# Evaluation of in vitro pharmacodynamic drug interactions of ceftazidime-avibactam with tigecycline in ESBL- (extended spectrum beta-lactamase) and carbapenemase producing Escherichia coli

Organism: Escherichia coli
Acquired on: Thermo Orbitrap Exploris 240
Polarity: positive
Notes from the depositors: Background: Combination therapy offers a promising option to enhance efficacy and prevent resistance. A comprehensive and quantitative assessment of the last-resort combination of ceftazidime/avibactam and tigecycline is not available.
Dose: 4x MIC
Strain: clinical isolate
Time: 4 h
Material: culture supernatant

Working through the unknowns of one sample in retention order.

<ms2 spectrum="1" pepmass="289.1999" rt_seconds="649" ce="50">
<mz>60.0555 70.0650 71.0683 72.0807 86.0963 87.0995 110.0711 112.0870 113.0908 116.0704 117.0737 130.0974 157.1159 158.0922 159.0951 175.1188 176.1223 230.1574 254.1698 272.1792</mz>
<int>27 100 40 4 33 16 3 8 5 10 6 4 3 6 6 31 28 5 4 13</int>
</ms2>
Small ions: 158.0922 C6H12N3O2+, 112.0870 C5H10N3+, 86.0963 C5H12N+, 70.0650 C4H8N+. Commonly read as 86.0963 (leucine or isoleucine immonium), 70.0650 (proline immonium), though other structures fit. The spectrum may be mixed.

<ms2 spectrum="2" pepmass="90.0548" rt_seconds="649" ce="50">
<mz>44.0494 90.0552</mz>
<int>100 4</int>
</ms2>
Ion C3H8NO2+, likely [M+H]+ of C3H7NO2; structure open. (p = 0.76).
Peaks:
90.0552 precursor
44.0494 C2H6N+ (CH2O2 lost)
Ranked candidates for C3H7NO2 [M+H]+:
Alanine, CC(N)C(=O)O, p=0.34
beta-Alanine, NCCC(=O)O, p=0.04
Sarcosine, CNCC(=O)O, p=0.04
not listed, p=0.58

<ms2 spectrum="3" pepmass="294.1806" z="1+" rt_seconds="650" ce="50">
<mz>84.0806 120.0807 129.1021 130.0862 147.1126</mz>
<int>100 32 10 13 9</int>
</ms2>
[M+H]+ of C15H23N3O3; probably phenylalanyllysine, NCCCCC(NC(=O)C(N)Cc1ccccc1)C(=O)O or a near isomer. Class: Carboxylic acids and derivatives. (p = 0.75).
Peaks:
147.1126 C6H15N2O2+
130.0862 C6H12NO2+
129.1021 C6H13N2O+
120.0807 C8H10N+
84.0806 C5H10N+
Ranked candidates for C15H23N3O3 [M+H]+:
phenylalanyllysine, NCCCCC(NC(=O)C(N)Cc1ccccc1)C(=O)O, p=0.75
Lysylphenylalanine, NCCCCC(N)C(=O)NC(Cc1ccccc1)C(=O)O, p=0.03
not listed, p=0.22

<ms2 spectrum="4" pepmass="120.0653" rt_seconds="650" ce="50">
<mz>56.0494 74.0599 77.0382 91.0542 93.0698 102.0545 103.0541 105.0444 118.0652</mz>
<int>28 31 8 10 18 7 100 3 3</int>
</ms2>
The ion is C4H10NO3+.

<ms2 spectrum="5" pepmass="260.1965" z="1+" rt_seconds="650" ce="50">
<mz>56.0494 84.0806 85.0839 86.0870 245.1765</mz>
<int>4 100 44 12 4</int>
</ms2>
Tentatively H-Lys-Leu-OH, CC(C)CC(NC(=O)C(N)CCCCN)C(=O)O or a related isomer (C12H25N3O3, [M+H]+). (p = 0.60).
Peaks:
84.0806 C5H10N+

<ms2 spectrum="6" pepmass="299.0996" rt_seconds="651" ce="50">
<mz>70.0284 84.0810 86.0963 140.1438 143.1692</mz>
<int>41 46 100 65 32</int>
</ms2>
Ion C9H20N2O7P+, likely [M+H]+ of C9H19N2O7P; structure open. A better scan would help confirm this. (p = 0.77).
Peaks:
140.1438 C9H18N+
86.0963 C5H12N+
84.0810 C5H10N+
70.0284 C3H4NO+
Ranked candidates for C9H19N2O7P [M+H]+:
CC(C)CC(NC(=O)C(N)COP(=O)(O)O)C(=O)O (in silico), p=0.08
CC(C)CC(N)C(=O)NC(COP(=O)(O)O)C(=O)O (in silico), p=0.03
not listed, p=0.89

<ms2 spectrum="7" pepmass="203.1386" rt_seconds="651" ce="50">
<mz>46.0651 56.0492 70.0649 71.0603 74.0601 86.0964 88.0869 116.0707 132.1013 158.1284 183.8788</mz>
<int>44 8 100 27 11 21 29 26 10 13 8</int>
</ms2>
Ion C9H19N2O3+, likely [M+H]+ of C9H18N2O3; structure open. Class: Carboxylic acids and derivatives. (p = 0.89) The spectrum may be mixed.
Peaks:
132.1013 C6H14NO2+ (C3H5NO lost)
116.0707 C5H10NO2+ (C4H9NO lost)
86.0964 C5H12N+
74.0601 C3H8NO+
71.0603 C3H7N2+
70.0649 C4H8N+
56.0492 C3H6N+
46.0651 C2H8N+

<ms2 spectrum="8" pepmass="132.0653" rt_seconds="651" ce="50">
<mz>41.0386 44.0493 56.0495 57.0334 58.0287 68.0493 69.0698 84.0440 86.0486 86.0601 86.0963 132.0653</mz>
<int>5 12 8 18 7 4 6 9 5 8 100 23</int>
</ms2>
The ion is C5H10NO3+. Some main peaks are unassigned, so the spectrum may be mixed. The spectrum may be mixed.

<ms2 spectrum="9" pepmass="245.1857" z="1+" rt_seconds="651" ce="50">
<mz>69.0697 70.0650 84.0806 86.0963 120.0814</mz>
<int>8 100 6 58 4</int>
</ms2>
Tentatively H-Leu-Ile-OH, CCC(C)C(NC(=O)C(N)CC(C)C)C(=O)O or a related isomer (C12H24N2O3, [M+H]+). Class: Carboxylic acids and derivatives. (p = 0.56).
Peaks:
120.0814 C8H10N+
86.0963 C5H12N+
84.0806 C5H10N+
70.0650 C4H8N+
69.0697 C5H9+

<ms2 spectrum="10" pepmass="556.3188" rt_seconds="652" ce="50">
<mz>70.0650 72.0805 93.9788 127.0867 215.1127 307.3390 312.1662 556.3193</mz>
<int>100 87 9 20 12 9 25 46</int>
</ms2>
Ion C23H42N9O7+, likely [M+H]+ of C23H41N9O7; structure open. Class: Polypeptides. (p = 0.82).
Peaks:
556.3193 precursor
312.1662 C13H22N5O4+
127.0867 C6H11N2O+
72.0805 C4H10N+
70.0650 C4H8N+

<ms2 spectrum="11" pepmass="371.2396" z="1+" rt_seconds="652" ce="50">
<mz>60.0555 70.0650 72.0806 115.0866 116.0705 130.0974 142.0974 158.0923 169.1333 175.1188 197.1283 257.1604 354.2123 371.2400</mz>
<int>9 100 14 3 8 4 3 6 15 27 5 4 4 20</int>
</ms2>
Tentatively prolylvalylarginine, CC(C)C(NC(=O)C1CCCN1)C(=O)NC(CCCN=C(N)N)C(=O)O or a related isomer (C16H30N6O4, [M+H]+). Class: Polypeptides. (p = 0.66).
Peaks:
371.2400 precursor
354.2123 C16H28N5O4+ (NH3 lost)
197.1283 C10H17N2O2+
175.1188 C6H15N4O2+
169.1333 C9H17N2O+
158.0923 C6H12N3O2+
116.0705 C5H10NO2+
72.0806 C4H10N+
70.0650 C4H8N+
Ranked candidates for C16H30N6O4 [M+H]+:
prolylvalylarginine, CC(C)C(NC(=O)C1CCCN1)C(=O)NC(CCCN=C(N)N)C(=O)O, p=0.66
not listed, p=0.34

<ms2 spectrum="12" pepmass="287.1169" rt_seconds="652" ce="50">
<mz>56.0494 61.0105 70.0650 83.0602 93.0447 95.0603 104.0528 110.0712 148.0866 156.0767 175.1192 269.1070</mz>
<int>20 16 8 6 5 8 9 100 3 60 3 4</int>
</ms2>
[M+H]+ of C11H18N4O3S; probably methionylhistidine, CSCCC(N)C(=O)NC(Cc1cnc[nH]1)C(=O)O or a near isomer. (p = 0.76).
Peaks:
156.0767 C6H10N3O2+
110.0712 C5H8N3+
104.0528 C4H10NS+
95.0603 C5H7N2+
93.0447 C5H5N2+
83.0602 C4H7N2+
70.0650 C4H8N+
61.0105 C2H5S+
56.0494 C3H6N+
Ranked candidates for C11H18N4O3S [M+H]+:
methionylhistidine, CSCCC(N)C(=O)NC(Cc1cnc[nH]1)C(=O)O, p=0.76
not listed, p=0.24

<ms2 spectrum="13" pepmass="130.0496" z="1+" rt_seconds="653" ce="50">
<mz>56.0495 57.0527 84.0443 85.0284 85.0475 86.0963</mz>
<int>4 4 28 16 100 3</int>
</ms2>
The ion is C5H8NO3+. May be an in-source fragment. Some main peaks are unassigned, so the spectrum may be mixed.

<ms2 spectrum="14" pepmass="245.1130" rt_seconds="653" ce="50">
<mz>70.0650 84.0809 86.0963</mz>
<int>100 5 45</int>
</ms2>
Tentative composition C10H17N2O5+. Class: Carboxylic acids and derivatives. (p = 0.63) The spectrum may be mixed.
Peaks:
86.0963 C5H12N+
84.0809 C5H10N+
70.0650 C4H8N+
Ranked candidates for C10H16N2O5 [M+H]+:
Prolylglutamic acid, O=C(O)CCC(NC(=O)C1CCCN1)C(=O)O, p=0.13
Glu-Pro, NC(CCC(=O)O)C(=O)N1CCCC1C(=O)O, p=0.03
not listed, p=0.84

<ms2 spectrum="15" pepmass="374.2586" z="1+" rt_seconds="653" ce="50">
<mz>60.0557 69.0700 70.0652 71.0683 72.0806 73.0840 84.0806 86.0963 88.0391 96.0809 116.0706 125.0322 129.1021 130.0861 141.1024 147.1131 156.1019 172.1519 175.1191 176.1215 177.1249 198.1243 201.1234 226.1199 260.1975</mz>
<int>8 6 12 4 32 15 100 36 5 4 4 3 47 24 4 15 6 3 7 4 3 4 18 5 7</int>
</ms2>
Tentative composition C16H33N6O4+. What was isolated is the M+1 isotope of that ion. (p = 0.77)
